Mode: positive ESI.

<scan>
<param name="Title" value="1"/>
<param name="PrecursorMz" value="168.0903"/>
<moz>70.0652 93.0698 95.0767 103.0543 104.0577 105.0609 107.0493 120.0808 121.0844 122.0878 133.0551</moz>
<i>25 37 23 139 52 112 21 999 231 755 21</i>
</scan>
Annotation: Fragments with one fitting formula: 120.0808 C8H10N+, 103.0543 C8H7+. Retention 4.7 min. CE 50.

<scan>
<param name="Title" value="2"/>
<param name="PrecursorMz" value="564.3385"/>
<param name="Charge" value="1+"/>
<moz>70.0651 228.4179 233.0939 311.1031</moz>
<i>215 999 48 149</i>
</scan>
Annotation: Best ion formula, uncertain: C26H47N5NaO7+. Another ion of the same compound would help confirm this. Much of the strong signal is not assigned to this ion. Retention 4.7 min. CE 50.

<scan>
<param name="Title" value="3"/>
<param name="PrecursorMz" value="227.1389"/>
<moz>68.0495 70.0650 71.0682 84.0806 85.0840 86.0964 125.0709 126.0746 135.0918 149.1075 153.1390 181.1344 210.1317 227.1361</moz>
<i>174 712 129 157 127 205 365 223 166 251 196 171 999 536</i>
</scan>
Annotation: Neutral losses: CH2O2 to 181.1344, C2H2O3 to 153.1390. Fragments with one fitting formula: 153.1390 C9H17N2+, 149.1075 C9H13N2+, 135.0918 C8H11N2+, 125.0709 C6H9N2O+, 86.0964 C5H12N+, 84.0806 C5H10N+, 70.0650 C4H8N+, 68.0495 C4H6N+. Retention 4.7 min. CE 50.

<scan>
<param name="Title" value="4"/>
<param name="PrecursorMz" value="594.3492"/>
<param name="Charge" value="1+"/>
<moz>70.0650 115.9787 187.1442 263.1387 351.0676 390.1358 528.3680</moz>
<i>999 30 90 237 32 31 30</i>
<label>"C4H8N+" "" "C9H19N2O2+" "C14H19N2O3+" "" "" ""</label>
</scan>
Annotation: Best ion formula, uncertain: C29H48N5O8+. Retention 4.7 min. CE 50.

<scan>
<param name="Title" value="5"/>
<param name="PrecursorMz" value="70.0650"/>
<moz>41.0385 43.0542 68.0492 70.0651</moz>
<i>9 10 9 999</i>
<label>"C3H5+" "C3H7+" "" "C4H8N+ (precursor)"</label>
</scan>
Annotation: The ion is C4H8N+. Retention 4.7 min. CE 50.

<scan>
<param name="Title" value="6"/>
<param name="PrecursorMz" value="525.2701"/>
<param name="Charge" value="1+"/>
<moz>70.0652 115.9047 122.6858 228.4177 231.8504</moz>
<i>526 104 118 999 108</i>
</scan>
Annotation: Best ion formula, uncertain: C28H37N4O6+. Much of the strong signal is not assigned to this ion. Retention 4.7 min. CE 50.

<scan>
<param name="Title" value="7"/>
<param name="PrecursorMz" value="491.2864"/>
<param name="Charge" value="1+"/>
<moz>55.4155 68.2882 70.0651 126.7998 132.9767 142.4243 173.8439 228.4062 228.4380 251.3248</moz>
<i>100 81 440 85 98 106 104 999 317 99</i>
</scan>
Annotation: The ion is C25H39N4O6+. This scan alone may not settle the call. Much of the strong signal is not assigned to this ion. Retention 4.7 min. CE 50.

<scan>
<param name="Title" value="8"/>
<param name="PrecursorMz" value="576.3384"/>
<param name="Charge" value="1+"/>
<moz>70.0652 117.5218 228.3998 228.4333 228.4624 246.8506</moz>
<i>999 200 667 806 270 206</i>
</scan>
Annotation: Best ion formula, uncertain: C29H46N5O7+. This scan alone may not settle the call. Much of the strong signal is not assigned to this ion. Retention 4.7 min. CE 50.

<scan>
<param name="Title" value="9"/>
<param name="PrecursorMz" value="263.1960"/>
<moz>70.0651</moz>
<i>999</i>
<label>"C4H8N+"</label>
</scan>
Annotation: The ion is C12H27N2O4+. Another ion of the same compound would help confirm this. The spectrum may be mixed. Retention 4.8 min. CE 50.

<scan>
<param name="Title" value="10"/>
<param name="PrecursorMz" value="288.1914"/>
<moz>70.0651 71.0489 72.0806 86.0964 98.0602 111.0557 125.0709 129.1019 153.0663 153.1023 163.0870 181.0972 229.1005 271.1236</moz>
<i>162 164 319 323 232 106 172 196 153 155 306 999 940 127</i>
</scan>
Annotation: The ion is C13H26N3O4+. This scan alone may not settle the call. Much of the strong signal is not assigned to this ion. The spectrum may be mixed. Retention 4.8 min. CE 50.

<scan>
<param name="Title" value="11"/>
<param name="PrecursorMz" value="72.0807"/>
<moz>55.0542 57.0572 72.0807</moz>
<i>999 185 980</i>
<label>"C4H7+" "" "C4H10N+ (precursor)"</label>
</scan>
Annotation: The ion is C4H10N+. Possibly formed in the source. Retention 4.8 min. CE 50.

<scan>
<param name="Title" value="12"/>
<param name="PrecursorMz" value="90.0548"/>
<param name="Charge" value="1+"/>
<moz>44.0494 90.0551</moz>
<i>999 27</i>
<label>"C2H6N+" "C3H8NO2+ (precursor)"</label>
</scan>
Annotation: Ion C3H8NO2+, likely [M+H]+ of C3H7NO2; structure open. This scan alone may not settle the call. Retention 4.8 min. CE 50.
Candidates for C3H7NO2 [M+H]+, with the chance of each: Alanine, CC(N)C(=O)O (0.20) | something else (0.80)

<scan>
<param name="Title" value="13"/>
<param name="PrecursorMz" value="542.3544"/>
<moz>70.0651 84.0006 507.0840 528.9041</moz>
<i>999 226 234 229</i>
<label>"C4H8N+" "" "" ""</label>
</scan>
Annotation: Ion C26H48N5O7+, likely [M+H]+ of C26H47N5O7; structure open. This scan alone may not settle the call. Retention 4.8 min. CE 50.

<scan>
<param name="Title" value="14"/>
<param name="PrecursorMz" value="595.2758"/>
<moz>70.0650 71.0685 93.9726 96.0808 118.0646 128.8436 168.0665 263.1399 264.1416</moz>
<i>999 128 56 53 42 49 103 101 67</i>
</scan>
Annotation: Fragments with one fitting formula: 96.0808 C6H10N+, 70.0650 C4H8N+. The spectrum may be mixed. Retention 4.8 min. CE 50.

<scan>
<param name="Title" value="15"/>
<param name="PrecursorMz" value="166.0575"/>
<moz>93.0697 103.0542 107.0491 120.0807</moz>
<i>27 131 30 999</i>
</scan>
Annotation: Fragments with one fitting formula: 120.0807 C8H10N+, 103.0542 C8H7+. The spectrum may be mixed. Retention 4.8 min. CE 50.

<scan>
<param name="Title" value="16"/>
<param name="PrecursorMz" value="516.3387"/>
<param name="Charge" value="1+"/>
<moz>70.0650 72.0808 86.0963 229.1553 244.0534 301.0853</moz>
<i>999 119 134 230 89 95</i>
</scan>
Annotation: Fragments with one fitting formula: 86.0963 C5H12N+, 72.0808 C4H10N+, 70.0650 C4H8N+. Retention 4.8 min. CE 50.

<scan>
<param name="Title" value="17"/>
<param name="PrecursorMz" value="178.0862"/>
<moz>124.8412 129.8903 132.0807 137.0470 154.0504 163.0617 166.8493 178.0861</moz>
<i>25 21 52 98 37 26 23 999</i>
<label>"" "" "C9H10N+" "C7H7NO2+•" "" "C9H9NO2+•" "" "C10H12NO2+ (precursor)"</label>
</scan>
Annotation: Ion C10H12NO2+, likely [M+H]+ of C10H11NO2; structure open. Retention 4.8 min. CE 50.

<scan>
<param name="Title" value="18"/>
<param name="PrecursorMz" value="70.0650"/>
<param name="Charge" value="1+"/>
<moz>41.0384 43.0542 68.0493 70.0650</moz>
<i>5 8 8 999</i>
<label>"C3H5+" "C3H7+" "" "C4H8N+ (precursor)"</label>
</scan>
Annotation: The ion is C4H8N+. Retention 4.8 min. CE 50.

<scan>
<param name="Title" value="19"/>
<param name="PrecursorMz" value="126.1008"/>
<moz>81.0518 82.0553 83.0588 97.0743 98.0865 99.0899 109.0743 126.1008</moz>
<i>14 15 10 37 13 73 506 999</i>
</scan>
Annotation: Neutral losses: NH3 to 109.0743, HCN to 99.0899. Retention 4.8 min. CE 50.

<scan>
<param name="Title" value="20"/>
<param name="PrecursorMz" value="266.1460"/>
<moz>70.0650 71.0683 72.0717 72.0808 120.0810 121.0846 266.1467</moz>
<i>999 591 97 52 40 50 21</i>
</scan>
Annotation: Fragments with one fitting formula: 72.0808 C4H10N+, 70.0650 C4H8N+. Retention 4.8 min. CE 50.

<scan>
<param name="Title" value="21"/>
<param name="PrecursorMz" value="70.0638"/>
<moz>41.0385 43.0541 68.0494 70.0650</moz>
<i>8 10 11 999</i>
<label>"C3H5+" "C3H7+" "" "C4H8N+ (precursor)"</label>
</scan>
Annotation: Best ion formula, uncertain: C4H8N+. Retention 4.8 min. CE 50.

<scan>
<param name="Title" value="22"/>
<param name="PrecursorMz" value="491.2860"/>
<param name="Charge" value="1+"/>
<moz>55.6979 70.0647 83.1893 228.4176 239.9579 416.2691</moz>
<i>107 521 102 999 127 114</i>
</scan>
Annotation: The ion is C25H39N4O6+. This scan alone may not settle the call. Much of the strong signal is not assigned to this ion. Retention 4.8 min. CE 50.

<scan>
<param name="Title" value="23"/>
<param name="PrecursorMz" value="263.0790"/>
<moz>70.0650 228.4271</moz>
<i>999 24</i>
<label>"C4H8N+" ""</label>
</scan>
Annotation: The ion is C11H16KN2O3+. Another ion of the same compound would help confirm this. The spectrum may be mixed. Retention 4.8 min. CE 50.

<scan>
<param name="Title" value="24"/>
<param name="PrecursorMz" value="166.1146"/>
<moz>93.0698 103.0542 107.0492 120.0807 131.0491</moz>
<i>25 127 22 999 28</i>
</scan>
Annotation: No confident match or formula. The spectrum may be mixed. Retention 4.8 min. CE 50.

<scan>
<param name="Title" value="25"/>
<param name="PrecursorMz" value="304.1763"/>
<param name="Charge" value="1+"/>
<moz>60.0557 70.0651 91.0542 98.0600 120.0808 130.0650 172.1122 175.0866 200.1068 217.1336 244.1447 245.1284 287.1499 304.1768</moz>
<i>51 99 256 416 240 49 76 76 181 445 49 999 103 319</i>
<label>"" "C4H8N+" "C7H7+" "C5H8NO+" "C8H10N+" "C9H8N+" "C12H14N+" "C10H11N2O+" "C13H14NO+" "C13H17N2O+" "C14H18N3O+" "C14H17N2O2+" "C15H19N4O2+" "C15H22N5O2+ (precursor)"</label>
</scan>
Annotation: [M+H]+ of C15H21N5O2; probably N=C(N)NCCCC1NC(=O)C(Cc2ccccc2)NC1=O or a near isomer. Class: Carboxylic acids and derivatives. Retention 4.8 min. CE 50.
Candidates for C15H21N5O2 [M+H]+, with the chance of each: N=C(N)NCCCC1NC(=O)C(Cc2ccccc2)NC1=O (0.77) | something else (0.23)

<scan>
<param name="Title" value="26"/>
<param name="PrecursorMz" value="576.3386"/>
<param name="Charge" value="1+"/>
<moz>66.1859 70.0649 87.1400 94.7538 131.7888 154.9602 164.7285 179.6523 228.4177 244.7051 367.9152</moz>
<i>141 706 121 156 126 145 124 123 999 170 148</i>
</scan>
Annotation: Best ion formula, uncertain: C29H46N5O7+. This scan alone may not settle the call. Much of the strong signal is not assigned to this ion. Retention 4.8 min. CE 50.

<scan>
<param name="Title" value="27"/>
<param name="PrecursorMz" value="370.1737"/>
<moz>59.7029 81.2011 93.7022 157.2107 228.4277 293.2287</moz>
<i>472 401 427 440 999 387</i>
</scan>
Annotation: The ion is C15H29KN3O5+. Another ion of the same compound would help confirm this. Much of the strong signal is not assigned to this ion. Retention 4.8 min. CE 50.

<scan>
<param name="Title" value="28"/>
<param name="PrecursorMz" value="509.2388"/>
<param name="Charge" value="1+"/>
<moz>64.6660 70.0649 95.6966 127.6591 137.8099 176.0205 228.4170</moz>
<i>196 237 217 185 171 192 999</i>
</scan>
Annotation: Best ion formula, uncertain: C27H33N4O6+. Another ion of the same compound would help confirm this. Much of the strong signal is not assigned to this ion. Retention 4.8 min. CE 50.

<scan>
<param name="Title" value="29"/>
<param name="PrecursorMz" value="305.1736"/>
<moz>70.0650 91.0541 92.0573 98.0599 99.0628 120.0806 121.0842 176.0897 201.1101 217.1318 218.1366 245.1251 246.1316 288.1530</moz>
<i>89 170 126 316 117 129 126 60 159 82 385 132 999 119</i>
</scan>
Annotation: Fragments with one fitting formula: 120.0806 C8H10N+, 98.0599 C5H8NO+, 91.0541 C7H7+, 70.0650 C4H8N+. The spectrum may be mixed. Retention 4.9 min. CE 50.

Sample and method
Species: Escherichia coli
Instrument: Thermo Orbitrap Exploris 240
Sample metadata: time: 0 h; dose: 4x MIC; material: culture supernatant; strain: clinical isolate
Title: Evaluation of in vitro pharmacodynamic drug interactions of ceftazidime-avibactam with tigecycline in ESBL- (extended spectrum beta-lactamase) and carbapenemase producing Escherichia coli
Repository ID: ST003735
